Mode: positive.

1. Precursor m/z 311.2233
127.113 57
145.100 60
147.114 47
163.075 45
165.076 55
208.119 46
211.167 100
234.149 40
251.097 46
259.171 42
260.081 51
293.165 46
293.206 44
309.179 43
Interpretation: Composition C18H31O4+; not identified further. A better scan would help confirm this. Much of the strong signal is not assigned to this ion. RT = 230 s

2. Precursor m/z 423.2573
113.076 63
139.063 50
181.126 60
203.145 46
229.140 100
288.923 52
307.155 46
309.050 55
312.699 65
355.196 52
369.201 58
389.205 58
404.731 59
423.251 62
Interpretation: Precursor loses C5H8 to 355.196. No formula scored well. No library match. RT = 248 s

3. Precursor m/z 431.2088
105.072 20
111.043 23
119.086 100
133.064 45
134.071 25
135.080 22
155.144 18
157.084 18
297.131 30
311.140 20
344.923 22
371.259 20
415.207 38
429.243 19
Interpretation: Best ion formula, uncertain: C24H31O7+. A better scan would help confirm this. Much of the strong signal is not assigned to this ion. RT = 320 s

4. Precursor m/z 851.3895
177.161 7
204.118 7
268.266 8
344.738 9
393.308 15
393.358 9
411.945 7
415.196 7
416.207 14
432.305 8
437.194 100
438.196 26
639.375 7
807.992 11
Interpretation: [2M+Na]+ of C24H30O6; a weak lead is Dimethyldibenzylidene sorbitol, Cc1ccc(C2OC3COC(c4ccc(C)c(C)c4)OC3C(C(O)CO)O2)cc1C or something close to it. This ion alone may not settle the call. RT = 322 s

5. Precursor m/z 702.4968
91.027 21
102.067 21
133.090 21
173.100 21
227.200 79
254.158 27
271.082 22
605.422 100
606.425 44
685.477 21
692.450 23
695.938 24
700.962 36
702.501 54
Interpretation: Tentative formulas, best first: C38H72NO8S+ (72% of fragment height). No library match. RT = 389 s

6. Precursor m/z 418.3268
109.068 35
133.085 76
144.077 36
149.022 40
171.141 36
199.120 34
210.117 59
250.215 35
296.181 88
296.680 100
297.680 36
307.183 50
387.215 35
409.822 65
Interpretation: No formula scored well. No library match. RT = 466 s

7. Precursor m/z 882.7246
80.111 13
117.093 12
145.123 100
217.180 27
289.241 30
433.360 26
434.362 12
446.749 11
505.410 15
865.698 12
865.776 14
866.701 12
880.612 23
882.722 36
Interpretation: Precursor loses NH3 to 865.698. No formula scored well. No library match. RT = 581 s

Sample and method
Source: Homo sapiens
Acquired on: maXis
Clinical group: healthy
Method: C18 positive ESI, maXis Q-TOF
Material: skin swab, Arm
Treatment: common beauty products applied
Time: week 6.5
Data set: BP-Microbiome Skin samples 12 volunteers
